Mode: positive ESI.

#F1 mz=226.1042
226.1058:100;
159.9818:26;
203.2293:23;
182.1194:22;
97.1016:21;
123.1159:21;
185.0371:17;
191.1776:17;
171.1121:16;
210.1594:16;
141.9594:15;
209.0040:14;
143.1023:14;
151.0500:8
Composition C9H17NNaO4+; not identified further. Another ion of the same compound would help confirm this. Some main peaks are unassigned, so the spectrum may be mixed. Observed at 2.9 min.

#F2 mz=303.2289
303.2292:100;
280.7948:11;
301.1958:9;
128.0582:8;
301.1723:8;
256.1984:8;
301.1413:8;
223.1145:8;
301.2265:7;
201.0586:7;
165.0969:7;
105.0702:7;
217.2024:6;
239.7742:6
Tentative composition C18H32NaO2+. Another ion of the same compound would help confirm this. Observed at 7.7 min.

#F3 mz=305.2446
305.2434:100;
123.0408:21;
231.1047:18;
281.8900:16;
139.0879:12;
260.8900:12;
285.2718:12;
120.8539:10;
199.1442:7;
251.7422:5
Tentative composition C18H34NaO2+. Another ion of the same compound would help confirm this. Observed at 8.6 min.

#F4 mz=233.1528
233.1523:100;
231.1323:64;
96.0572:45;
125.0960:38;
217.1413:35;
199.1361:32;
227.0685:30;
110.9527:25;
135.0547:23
Tentative composition C13H22NaO2+. Another ion of the same compound would help confirm this. Observed at 4.5 min.

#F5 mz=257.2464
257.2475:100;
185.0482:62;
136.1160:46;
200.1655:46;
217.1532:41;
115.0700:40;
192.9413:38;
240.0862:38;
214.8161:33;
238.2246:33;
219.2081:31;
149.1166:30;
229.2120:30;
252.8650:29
Tentative composition C16H33O2+. This scan alone may not settle the call. Some main peaks are unassigned, so the spectrum may be mixed. Observed at 0.9 min.

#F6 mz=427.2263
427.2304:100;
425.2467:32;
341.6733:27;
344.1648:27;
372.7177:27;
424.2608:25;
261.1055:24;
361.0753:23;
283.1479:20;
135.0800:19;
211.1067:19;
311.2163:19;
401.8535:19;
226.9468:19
Tentative composition C21H34F2NaO5+. Another ion of the same compound would help confirm this. Some main peaks are unassigned, so the spectrum may be mixed. Observed at 4.3 min.

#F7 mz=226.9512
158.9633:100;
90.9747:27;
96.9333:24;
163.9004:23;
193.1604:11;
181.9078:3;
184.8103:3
Reads as inorganic or metal-containing ion. Estimated probability 0.65. Observed at 8.9 min.

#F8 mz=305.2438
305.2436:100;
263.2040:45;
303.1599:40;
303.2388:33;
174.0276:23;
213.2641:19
Tentative composition C18H34NaO2+. Another ion of the same compound would help confirm this. Observed at 8.6 min.

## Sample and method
Organism: Homo sapiens
Instrument: maXis
Preparation in this study: Skin swabs extracted in 50% ethanol, analysed by LC-MS/MS on a Bruker maXis qTOF.
Study design: Skin swab samples were collected from 17 facial spots of one volunteer every day for 10 days to map the skin surface chemistry over time. Beauty products used by the subject were also analysed to relate skin molecules to product exposure.
Material: facial skin swab
Time: day 10
Study: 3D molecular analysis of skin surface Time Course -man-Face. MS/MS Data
